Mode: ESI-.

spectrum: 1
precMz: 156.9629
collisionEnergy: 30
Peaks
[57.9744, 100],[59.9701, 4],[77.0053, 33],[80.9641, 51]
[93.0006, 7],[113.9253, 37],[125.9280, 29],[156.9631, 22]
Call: Likely inorganic or metal-containing ion. Confidence 0.80. Observed at 641 s.

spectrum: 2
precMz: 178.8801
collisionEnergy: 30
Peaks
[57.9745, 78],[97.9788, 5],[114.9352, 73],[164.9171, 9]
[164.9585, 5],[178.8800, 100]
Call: Likely inorganic or metal-containing ion. Confidence 0.80. Observed at 631 s.

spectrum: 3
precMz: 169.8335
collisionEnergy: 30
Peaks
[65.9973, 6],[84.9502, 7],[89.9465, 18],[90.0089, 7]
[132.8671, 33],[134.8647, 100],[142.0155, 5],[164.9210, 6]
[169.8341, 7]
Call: Likely inorganic or metal-containing ion. Confidence 0.80. Observed at 643 s.

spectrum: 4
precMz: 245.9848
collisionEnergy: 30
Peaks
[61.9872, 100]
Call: Likely inorganic or metal-containing ion. Confidence 0.65. Observed at 636 s.

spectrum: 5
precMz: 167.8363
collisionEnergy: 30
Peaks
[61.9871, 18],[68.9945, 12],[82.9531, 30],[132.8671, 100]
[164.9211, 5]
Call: Likely inorganic or metal-containing ion. Confidence 0.80. Observed at 641 s.

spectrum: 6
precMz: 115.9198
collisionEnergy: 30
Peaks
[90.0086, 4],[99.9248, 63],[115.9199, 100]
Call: Likely inorganic or metal-containing ion. Confidence 0.80. Observed at 644 s.

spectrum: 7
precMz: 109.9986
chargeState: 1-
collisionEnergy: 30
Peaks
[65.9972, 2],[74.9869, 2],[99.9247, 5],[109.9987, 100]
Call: Likely inorganic or metal-containing ion. This scan alone may not settle the call. Confidence 0.78. Observed at 643 s.

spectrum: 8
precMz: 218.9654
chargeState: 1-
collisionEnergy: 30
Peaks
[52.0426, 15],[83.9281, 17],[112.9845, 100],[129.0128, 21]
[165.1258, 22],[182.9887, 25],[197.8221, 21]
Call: Composition C3H2ClF6O2-; not identified further. This ion alone may not settle the call. Observed at 636 s.

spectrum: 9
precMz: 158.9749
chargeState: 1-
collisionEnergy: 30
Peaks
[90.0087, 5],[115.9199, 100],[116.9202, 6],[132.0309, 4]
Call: Likely inorganic or metal-containing ion. Confidence 0.80. Observed at 642 s.

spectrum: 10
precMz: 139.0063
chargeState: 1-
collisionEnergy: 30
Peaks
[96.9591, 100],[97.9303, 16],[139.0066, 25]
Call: Likely inorganic or metal-containing ion. Confidence 0.65. Observed at 637 s.

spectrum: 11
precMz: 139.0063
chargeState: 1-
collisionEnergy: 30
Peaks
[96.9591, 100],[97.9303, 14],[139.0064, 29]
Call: Ion formula probably C3H7O4S-. This scan alone may not settle the call. Observed at 645 s.

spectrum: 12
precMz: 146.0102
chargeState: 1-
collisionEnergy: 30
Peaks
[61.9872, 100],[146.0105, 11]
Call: Ion formula probably C4H4NO5-. This scan alone may not settle the call. Observed at 645 s.

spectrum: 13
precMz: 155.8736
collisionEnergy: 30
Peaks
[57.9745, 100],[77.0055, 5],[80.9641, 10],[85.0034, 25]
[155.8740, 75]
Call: Likely inorganic or metal-containing ion. This scan alone may not settle the call. Confidence 0.78. Observed at 638 s.

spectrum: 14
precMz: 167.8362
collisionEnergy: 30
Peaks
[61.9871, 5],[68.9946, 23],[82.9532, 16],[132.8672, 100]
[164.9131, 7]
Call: Likely inorganic or metal-containing ion. Confidence 0.80. Observed at 633 s.

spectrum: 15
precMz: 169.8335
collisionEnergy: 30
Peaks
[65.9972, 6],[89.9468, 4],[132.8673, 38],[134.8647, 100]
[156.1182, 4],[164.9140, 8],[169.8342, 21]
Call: Likely inorganic or metal-containing ion. Confidence 0.80. Observed at 635 s.

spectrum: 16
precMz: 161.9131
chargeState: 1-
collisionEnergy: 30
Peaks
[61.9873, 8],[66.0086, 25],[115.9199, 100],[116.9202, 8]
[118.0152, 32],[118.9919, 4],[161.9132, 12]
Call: Likely inorganic or metal-containing ion. Confidence 0.80. Observed at 642 s.

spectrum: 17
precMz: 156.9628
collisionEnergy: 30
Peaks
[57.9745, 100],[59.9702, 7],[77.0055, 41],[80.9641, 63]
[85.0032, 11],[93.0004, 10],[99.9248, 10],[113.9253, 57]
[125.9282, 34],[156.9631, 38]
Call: Likely inorganic or metal-containing ion. Confidence 0.80. Observed at 633 s.

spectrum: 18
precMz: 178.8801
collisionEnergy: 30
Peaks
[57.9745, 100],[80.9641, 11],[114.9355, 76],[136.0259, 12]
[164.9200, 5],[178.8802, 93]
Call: Likely inorganic or metal-containing ion. Confidence 0.80. Observed at 645 s.

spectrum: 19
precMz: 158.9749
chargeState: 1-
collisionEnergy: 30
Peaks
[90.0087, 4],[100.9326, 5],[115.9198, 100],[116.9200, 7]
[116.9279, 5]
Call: Likely inorganic or metal-containing ion. Confidence 0.80. Observed at 635 s.

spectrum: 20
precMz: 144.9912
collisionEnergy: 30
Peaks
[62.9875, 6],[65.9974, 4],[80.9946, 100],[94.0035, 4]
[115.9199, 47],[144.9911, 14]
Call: Ion formula probably C3HF4O2-. This scan alone may not settle the call. Observed at 641 s.

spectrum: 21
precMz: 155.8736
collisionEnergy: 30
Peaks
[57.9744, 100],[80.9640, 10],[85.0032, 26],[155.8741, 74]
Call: Likely inorganic or metal-containing ion. Confidence 0.80. Observed at 644 s.

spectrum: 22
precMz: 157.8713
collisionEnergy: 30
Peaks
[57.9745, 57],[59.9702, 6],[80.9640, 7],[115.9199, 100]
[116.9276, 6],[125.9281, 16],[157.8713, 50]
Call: Likely inorganic or metal-containing ion. Confidence 0.80. Observed at 646 s.

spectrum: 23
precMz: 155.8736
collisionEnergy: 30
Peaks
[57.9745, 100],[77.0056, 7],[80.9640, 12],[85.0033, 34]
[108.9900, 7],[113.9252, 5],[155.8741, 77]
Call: Likely inorganic or metal-containing ion. This scan alone may not settle the call. Confidence 0.78. Observed at 631 s.

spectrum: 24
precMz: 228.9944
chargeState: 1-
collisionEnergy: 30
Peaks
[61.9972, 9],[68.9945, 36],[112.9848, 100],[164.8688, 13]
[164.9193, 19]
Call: Likely inorganic or metal-containing ion. Confidence 0.80. Observed at 642 s.

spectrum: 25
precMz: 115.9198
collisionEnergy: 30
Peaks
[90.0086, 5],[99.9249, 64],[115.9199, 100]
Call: Likely inorganic or metal-containing ion. Confidence 0.80. Observed at 638 s.

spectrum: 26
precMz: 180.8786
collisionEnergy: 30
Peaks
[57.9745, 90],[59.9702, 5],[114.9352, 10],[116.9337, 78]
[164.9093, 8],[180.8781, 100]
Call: Likely inorganic or metal-containing ion. Confidence 0.80. Observed at 639 s.

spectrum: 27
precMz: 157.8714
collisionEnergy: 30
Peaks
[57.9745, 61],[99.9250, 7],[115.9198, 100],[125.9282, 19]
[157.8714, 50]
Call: Likely inorganic or metal-containing ion. Confidence 0.80. Observed at 639 s.

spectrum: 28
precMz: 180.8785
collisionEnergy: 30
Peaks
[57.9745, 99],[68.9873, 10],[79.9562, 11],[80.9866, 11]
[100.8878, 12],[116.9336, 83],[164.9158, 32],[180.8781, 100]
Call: Likely inorganic or metal-containing ion. This scan alone may not settle the call. Confidence 0.78. Observed at 631 s.

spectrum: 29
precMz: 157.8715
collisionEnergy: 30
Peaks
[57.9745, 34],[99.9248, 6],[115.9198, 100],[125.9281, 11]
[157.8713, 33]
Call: Likely inorganic or metal-containing ion. Confidence 0.80. The spectrum may be mixed. Observed at 631 s.

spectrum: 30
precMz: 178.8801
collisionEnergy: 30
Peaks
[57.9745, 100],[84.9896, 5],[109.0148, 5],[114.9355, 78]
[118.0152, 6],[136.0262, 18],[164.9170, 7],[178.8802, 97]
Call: Likely inorganic or metal-containing ion. Confidence 0.80. Observed at 638 s.

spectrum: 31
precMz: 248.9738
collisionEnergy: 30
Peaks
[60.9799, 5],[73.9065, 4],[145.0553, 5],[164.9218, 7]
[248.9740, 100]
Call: Likely inorganic or metal-containing ion. Confidence 0.65. Observed at 636 s.

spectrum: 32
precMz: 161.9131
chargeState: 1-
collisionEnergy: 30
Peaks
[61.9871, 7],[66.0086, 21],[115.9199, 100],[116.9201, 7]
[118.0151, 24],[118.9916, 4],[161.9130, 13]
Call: Likely inorganic or metal-containing ion. Confidence 0.80. Observed at 635 s.

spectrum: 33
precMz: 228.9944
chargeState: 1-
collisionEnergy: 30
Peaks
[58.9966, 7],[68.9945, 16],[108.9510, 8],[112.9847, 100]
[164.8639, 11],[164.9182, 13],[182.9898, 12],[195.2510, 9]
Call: Ion formula probably C4H3F6O4-. This scan alone may not settle the call. Observed at 635 s.

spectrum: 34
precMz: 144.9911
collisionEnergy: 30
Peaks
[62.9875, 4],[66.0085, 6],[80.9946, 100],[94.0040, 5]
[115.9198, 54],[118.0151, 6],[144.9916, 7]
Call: Ion formula probably C3HF4O2-. This scan alone may not settle the call. Observed at 635 s.

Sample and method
Mass spectrometer: Thermo Q Exactive Orbitrap
Method: negative mode, reversed phase
Run type: pooled QC
Run details: material: Cultured cells; chromatography: Reversed phase; Acquity UPLC HSS T3 (150 x 2.1mm,1.8um)
Data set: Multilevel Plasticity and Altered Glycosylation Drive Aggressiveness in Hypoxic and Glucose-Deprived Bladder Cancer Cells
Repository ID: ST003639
